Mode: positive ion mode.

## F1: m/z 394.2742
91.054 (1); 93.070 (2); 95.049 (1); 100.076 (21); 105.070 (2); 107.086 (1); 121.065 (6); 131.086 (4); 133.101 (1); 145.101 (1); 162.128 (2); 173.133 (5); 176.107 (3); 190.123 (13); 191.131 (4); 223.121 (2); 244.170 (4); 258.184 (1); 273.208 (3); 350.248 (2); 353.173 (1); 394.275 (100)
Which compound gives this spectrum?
Low-mass fragments fit 173.133 C13H17+, 162.128 C11H16N+, 131.086 C10H11+, 121.065 C8H9O+, 105.070 C8H9+, 100.076 C5H10NO+, 95.049 C6H7O+, 93.070 C7H9+, 91.054 C7H7+. Retention 582 s.

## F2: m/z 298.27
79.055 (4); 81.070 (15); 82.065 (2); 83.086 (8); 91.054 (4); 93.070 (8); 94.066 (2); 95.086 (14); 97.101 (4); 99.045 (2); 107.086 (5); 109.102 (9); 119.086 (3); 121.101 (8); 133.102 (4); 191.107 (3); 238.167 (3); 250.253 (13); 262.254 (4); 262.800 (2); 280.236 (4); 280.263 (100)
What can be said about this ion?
Low-mass fragments fit 95.086 C7H11+, 93.070 C7H9+, 83.086 C6H11+, 81.070 C6H9+. Retention 583 s.

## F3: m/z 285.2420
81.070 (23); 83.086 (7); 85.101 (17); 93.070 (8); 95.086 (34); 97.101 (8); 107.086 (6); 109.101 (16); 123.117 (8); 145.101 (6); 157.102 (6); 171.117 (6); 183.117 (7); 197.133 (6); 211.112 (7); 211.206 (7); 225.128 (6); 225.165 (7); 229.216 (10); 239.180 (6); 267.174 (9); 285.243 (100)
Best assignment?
Low-mass fragments fit 123.117 C9H15+, 109.101 C8H13+, 97.101 C7H13+, 95.086 C7H11+, 85.101 C6H13+, 83.086 C6H11+, 81.070 C6H9+. Retention 583 s.

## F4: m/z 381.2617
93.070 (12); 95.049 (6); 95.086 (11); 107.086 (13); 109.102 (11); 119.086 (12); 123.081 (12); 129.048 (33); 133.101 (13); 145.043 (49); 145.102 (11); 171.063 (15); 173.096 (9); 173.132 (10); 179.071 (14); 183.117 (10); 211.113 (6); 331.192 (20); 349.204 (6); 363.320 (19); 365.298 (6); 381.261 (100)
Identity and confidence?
Low-mass fragments fit 173.132 C13H17+, 123.081 C8H11O+, 119.086 C9H11+, 109.102 C8H13+, 107.086 C8H11+, 95.086 C7H11+, 95.049 C6H7O+, 93.070 C7H9+. Retention 585 s.

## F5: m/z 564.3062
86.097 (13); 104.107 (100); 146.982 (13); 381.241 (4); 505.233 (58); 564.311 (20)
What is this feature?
Low-mass fragments fit 104.107 C5H14NO+, 86.097 C5H12N+. Retention 586 s.

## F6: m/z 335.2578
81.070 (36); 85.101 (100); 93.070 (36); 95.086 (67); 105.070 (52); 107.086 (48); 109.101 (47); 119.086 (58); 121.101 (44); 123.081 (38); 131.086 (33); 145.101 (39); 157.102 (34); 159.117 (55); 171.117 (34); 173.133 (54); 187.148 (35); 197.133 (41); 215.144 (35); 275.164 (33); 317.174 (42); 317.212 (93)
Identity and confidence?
Low-mass fragments fit 173.133 C13H17+, 131.086 C10H11+, 123.081 C8H11O+, 121.101 C9H13+, 119.086 C9H11+, 109.101 C8H13+, 107.086 C8H11+, 105.070 C8H9+, 95.086 C7H11+, 93.070 C7H9+, 85.101 C6H13+, 81.070 C6H9+. Retention 586 s.

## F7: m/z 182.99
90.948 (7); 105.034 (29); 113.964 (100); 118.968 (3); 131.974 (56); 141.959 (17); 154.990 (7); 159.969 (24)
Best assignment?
Likely inorganic or metal-containing ion. Estimated probability 0.80. Retention 587 s.

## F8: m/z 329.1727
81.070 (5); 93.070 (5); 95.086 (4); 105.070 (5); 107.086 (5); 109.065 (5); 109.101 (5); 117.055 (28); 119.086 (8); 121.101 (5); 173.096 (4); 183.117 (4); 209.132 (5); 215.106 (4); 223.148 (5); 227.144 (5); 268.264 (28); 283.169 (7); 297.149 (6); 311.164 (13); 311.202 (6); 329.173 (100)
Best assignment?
Low-mass fragments fit 121.101 C9H13+, 119.086 C9H11+, 117.055 C5H9O3+, 109.101 C8H13+, 109.065 C7H9O+, 107.086 C8H11+, 105.070 C8H9+, 95.086 C7H11+, 93.070 C7H9+, 81.070 C6H9+. Retention 589 s.

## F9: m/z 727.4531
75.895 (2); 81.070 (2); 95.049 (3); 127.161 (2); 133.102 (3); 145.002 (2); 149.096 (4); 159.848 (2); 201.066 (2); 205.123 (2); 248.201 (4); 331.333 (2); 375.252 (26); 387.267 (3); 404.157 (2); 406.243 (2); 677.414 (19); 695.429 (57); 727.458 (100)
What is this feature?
Low-mass fragments fit 149.096 C10H13O+. Retention 590 s.

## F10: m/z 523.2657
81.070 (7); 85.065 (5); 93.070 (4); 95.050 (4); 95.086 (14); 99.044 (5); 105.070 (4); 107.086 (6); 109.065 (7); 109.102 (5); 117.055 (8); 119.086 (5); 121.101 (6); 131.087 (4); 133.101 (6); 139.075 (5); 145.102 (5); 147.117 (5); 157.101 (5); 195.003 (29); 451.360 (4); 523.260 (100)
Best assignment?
Low-mass fragments fit 147.117 C11H15+, 121.101 C9H13+, 119.086 C9H11+, 117.055 C5H9O3+, 109.102 C8H13+, 109.065 C7H9O+, 107.086 C8H11+, 105.070 C8H9+, 99.044 C5H7O2+, 95.086 C7H11+, 95.050 C6H7O+, 93.070 C7H9+, 85.065 C5H9O+, 81.070 C6H9+. Retention 590 s.

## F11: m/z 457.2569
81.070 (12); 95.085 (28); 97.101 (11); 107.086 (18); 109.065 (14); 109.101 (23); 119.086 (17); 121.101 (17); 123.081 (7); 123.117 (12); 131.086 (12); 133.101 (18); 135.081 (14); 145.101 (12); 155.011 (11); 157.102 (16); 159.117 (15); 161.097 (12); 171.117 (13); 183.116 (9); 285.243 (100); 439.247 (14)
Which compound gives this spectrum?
Low-mass fragments fit 135.081 C9H11O+, 131.086 C10H11+, 123.117 C9H15+, 123.081 C8H11O+, 121.101 C9H13+, 119.086 C9H11+, 109.101 C8H13+, 109.065 C7H9O+, 107.086 C8H11+, 97.101 C7H13+, 95.085 C7H11+, 81.070 C6H9+. Retention 594 s.

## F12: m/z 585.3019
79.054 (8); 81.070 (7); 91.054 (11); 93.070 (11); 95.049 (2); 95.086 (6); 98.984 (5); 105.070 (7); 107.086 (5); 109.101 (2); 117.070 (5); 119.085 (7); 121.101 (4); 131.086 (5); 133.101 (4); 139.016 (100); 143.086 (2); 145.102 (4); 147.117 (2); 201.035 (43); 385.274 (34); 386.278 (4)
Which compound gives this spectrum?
Best ion formula, uncertain: C29H47NO9P+. The selected precursor is its M+1 isotope peak. Estimated probability 0.54. Retention 595 s.

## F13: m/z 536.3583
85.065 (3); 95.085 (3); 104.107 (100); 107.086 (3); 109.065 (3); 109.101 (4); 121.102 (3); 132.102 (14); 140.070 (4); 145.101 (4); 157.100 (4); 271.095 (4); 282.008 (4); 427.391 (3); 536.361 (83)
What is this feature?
Low-mass fragments fit 132.102 C6H14NO2+, 104.107 C5H14NO+. Retention 596 s.

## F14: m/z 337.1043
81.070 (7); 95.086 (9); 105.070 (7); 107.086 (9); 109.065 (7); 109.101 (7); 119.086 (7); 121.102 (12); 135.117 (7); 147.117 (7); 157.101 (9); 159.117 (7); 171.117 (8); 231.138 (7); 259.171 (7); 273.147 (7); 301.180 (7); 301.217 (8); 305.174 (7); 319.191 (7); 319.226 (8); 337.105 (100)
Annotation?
Low-mass fragments fit 147.117 C11H15+, 135.117 C10H15+, 121.102 C9H13+, 119.086 C9H11+, 109.101 C8H13+, 109.065 C7H9O+, 107.086 C8H11+, 105.070 C8H9+, 95.086 C7H11+, 81.070 C6H9+. Retention 597 s.

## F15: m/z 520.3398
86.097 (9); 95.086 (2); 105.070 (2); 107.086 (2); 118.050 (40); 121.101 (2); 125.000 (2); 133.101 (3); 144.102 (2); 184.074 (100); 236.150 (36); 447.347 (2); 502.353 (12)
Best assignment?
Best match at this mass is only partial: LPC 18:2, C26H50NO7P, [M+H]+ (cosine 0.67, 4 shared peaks). Low-mass fragments fit 118.050 C4H8NO3+, 86.097 C5H12N+. Retention 598 s.

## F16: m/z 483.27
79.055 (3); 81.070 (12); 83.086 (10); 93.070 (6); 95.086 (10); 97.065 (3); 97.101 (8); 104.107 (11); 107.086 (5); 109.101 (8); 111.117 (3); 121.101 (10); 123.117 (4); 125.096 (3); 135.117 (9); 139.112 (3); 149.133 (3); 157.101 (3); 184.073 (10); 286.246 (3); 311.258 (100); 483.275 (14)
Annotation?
Low-mass fragments fit 135.117 C10H15+, 121.101 C9H13+, 109.101 C8H13+, 104.107 C5H14NO+, 97.101 C7H13+, 95.086 C7H11+, 93.070 C7H9+, 83.086 C6H11+, 81.070 C6H9+. Retention 598 s.

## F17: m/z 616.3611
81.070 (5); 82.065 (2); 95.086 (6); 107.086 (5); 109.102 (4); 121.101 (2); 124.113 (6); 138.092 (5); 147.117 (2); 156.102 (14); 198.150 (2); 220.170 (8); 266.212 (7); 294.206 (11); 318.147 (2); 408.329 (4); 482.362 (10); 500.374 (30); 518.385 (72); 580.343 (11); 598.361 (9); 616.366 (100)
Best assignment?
Low-mass fragments fit 156.102 C8H14NO2+, 138.092 C8H12NO+, 124.113 C8H14N+, 109.102 C8H13+, 107.086 C8H11+, 95.086 C7H11+, 81.070 C6H9+. Retention 599 s.

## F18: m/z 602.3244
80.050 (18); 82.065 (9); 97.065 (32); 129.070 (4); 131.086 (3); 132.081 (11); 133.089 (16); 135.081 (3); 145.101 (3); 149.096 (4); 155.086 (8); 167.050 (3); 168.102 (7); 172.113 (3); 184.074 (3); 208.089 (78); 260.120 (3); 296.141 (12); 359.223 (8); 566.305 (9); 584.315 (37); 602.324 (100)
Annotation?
Low-mass fragments fit 155.086 C12H11+, 149.096 C10H13O+, 132.081 C9H10N+, 97.065 C6H9O+, 82.065 C5H8N+, 80.050 C5H6N+. Retention 600 s.

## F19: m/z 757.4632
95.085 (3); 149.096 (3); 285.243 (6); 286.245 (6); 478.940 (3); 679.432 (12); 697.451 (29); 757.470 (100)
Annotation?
Low-mass fragments fit 149.096 C10H13O+, 95.085 C7H11+. Retention 600 s.

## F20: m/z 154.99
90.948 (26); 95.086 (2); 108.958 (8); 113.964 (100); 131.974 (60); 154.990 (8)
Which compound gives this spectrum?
Likely iron adduct ion: FeC4H7N2O+. Estimated probability 0.92. Retention 601 s.

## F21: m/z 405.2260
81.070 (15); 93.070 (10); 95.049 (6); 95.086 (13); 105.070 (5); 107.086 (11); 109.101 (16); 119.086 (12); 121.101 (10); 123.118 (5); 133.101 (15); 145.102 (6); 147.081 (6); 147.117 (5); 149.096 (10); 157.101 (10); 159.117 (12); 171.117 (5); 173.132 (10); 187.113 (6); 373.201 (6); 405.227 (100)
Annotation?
Low-mass fragments fit 173.132 C13H17+, 149.096 C10H13O+, 147.117 C11H15+, 123.118 C9H15+, 121.101 C9H13+, 119.086 C9H11+, 109.101 C8H13+, 107.086 C8H11+, 105.070 C8H9+, 95.086 C7H11+, 95.049 C6H7O+, 93.070 C7H9+, 81.070 C6H9+. Retention 603 s.

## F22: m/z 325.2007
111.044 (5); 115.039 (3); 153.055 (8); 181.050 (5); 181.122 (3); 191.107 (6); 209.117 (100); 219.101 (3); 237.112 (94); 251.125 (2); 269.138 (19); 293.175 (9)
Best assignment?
Low-mass fragments fit 153.055 C8H9O3+, 111.044 C6H7O2+. Retention 605 s.

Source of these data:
Source given for the study: environmental samples
Mass spectrometer: Q Exactive
Method: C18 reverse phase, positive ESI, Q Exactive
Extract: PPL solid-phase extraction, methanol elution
Material: seawater dissolved organic matter
Latitude and longitude as deposited: 34.85 N, 121.50 W
Data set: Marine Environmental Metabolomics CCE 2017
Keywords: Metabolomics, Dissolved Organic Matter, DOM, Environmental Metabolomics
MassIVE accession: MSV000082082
